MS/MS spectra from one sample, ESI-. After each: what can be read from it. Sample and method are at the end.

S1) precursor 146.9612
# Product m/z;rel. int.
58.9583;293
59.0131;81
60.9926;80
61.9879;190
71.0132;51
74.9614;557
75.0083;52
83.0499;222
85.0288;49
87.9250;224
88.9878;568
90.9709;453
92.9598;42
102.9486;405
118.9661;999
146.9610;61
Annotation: Likely inorganic or metal-containing ion. The spectrum may be mixed. Eluted at 200 s. Collision energy 40.

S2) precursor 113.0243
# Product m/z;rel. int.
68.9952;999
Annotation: Ion C5H5O3-, likely [M-H]- of C5H6O3; structure open. Some main peaks are unassigned, so the spectrum may be mixed. The spectrum may be mixed. Eluted at 201 s. Collision energy 40.

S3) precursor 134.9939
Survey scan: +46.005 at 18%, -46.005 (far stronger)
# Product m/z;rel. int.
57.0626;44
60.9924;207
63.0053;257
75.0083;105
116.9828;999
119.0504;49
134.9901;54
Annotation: Ion formula probably C3H3O6-. Eluted at 201 s. Collision energy 40.
Peaks:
m/z 60.9924 CHO3- loss of C2H2O3
m/z 116.9828 C3HO5- loss of H2O

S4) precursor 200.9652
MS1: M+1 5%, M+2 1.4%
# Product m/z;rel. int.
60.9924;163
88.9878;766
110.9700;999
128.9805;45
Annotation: Likely inorganic or metal-containing ion. Eluted at 202 s. Collision energy 40.

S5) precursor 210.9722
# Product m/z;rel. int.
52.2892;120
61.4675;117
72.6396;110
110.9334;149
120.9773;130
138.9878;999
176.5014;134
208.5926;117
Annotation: Likely inorganic or metal-containing ion. A better scan would help confirm this. Eluted at 202 s. Collision energy 40.

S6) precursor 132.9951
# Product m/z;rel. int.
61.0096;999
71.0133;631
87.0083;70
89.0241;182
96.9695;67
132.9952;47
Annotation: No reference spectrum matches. No formula scored well. The spectrum may be mixed. Eluted at 204 s. Collision energy 40.

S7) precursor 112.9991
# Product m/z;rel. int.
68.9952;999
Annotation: Ion formula probably C3HN2O3-. A better scan would help confirm this. Some main peaks are unassigned, so the spectrum may be mixed. The spectrum may be mixed. Eluted at 204 s. Collision energy 40.

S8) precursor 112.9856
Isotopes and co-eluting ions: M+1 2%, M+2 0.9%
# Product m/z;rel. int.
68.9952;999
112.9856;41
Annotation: [M-H]- of C2HF3O2, probably Trifluoroacetic acid, O=C(O)C(F)(F)F. Likely class: Carboxylic acids and derivatives. A better scan would help confirm this. Eluted at 204 s. Collision energy 40.
Peaks:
m/z 68.9952 CF3- loss of CO2
m/z 112.9856 C2F3O2- (precursor)
Ranked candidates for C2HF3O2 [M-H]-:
Trifluoroacetic acid, O=C(O)C(F)(F)F: 0.77
something else: 0.23

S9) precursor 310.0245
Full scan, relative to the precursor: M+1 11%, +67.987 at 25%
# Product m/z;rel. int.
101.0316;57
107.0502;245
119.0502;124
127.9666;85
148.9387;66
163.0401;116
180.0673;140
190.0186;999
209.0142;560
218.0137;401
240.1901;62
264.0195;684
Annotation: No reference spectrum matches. No formula scored well. Losses from the precursor: CH2O2 to 264.0195. Eluted at 205 s. Collision energy 40.

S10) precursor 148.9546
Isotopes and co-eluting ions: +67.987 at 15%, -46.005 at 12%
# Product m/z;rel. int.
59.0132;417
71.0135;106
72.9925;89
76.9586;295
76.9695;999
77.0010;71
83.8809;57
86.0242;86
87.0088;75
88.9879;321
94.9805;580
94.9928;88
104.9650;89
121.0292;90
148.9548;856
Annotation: Likely inorganic or metal-containing ion. Eluted at 205 s. Collision energy 40.

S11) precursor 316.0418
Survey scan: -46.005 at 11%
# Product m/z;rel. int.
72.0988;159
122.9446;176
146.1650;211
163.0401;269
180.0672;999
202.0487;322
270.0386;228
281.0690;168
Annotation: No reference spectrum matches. Formula candidates: C10H10N3O9- 0.70. Under C10H10N3O9-: assigned ions: 180.0672 C9H10NO3-, 163.0401 C9H7O3-. Eluted at 206 s. Collision energy 40.

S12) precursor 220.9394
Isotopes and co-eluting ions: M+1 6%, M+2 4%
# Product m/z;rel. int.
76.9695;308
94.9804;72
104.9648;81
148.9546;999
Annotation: Likely inorganic or metal-containing ion. Eluted at 207 s. Collision energy 40.

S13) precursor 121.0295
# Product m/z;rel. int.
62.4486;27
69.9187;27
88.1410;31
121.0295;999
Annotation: Ion formula C7H5O2-; adduct and structure open. A better scan would help confirm this. Eluted at 209 s. Collision energy 40.

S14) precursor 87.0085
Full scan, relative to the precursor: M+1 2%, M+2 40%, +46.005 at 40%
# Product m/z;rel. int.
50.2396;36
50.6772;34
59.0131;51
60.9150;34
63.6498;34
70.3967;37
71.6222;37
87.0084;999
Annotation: Ion formula C3H3O3-; adduct and structure open. This ion alone may not settle the call. Eluted at 211 s. Collision energy 40.

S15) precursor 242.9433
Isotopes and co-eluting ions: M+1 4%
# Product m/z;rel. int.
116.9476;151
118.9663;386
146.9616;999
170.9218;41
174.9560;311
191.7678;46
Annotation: Likely inorganic or metal-containing ion. Eluted at 212 s. Collision energy 40.

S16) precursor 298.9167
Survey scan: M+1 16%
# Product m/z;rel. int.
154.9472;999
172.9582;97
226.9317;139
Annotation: Likely inorganic or metal-containing ion. Eluted at 214 s. Collision energy 40.

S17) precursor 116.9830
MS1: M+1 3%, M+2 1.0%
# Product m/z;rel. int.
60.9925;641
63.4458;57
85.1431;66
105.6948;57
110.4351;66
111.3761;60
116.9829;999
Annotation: Ion C3HO5-, likely [M-H]- of C3H2O5; structure open. Likely class: Carboxylic acids and derivatives. A better scan would help confirm this. Eluted at 214 s. Collision energy 40.
Peaks:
m/z 60.9925 CHO3- loss of C2O2
m/z 116.9829 C3HO5- (precursor)
Ranked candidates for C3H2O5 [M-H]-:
Mesoxalic acid, O=C(O)C(=O)C(=O)O: 0.22
something else: 0.78

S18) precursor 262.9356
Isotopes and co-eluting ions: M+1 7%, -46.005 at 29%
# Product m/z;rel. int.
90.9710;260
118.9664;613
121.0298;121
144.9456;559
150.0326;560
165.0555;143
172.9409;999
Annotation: Likely inorganic or metal-containing ion. Eluted at 214 s. Collision energy 40.

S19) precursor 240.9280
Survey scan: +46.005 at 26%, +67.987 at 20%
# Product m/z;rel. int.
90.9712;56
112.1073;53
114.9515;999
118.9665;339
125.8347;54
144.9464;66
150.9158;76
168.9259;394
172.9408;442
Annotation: Likely inorganic or metal-containing ion. Eluted at 215 s. Collision energy 40.

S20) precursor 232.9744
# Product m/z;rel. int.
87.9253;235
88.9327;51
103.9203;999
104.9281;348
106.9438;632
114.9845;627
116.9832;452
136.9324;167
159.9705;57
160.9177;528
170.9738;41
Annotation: Likely inorganic or metal-containing ion. The spectrum may be mixed. Eluted at 217 s. Collision energy 40.

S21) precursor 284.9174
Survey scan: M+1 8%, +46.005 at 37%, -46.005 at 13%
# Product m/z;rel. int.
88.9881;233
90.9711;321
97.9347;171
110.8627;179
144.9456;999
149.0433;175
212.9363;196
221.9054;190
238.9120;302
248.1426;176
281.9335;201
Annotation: Likely inorganic or metal-containing ion. Eluted at 218 s. Collision energy 40.

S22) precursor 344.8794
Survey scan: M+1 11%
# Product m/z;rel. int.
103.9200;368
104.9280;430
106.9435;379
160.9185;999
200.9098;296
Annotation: Likely inorganic or metal-containing ion. Eluted at 218 s. Collision energy 40.

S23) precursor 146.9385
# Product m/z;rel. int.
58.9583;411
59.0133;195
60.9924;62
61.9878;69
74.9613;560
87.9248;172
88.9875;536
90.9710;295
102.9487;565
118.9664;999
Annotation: Likely inorganic or metal-containing ion. The spectrum may be mixed. Eluted at 219 s. Collision energy 40.

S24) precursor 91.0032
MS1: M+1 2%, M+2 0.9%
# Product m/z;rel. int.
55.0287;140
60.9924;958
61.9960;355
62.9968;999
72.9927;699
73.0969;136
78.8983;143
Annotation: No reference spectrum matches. No formula scored well. Losses from the precursor: H2O to 72.9927, CH2O to 60.9924. Eluted at 220 s. Collision energy 40.

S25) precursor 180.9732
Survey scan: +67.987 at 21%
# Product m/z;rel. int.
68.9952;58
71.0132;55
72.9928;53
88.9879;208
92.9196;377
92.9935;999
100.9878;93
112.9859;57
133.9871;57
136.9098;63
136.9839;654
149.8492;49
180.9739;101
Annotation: Likely inorganic or metal-containing ion. Eluted at 221 s. Collision energy 40.

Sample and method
Organism or sample type: Canis lupus familiaris
Instrument: Thermo Q Exactive Orbitrap
Sample: material: serum; chromatography: Reversed phase; ACE Excel 2 C18-PFP (100 x 2.1mm, 2um)
Study: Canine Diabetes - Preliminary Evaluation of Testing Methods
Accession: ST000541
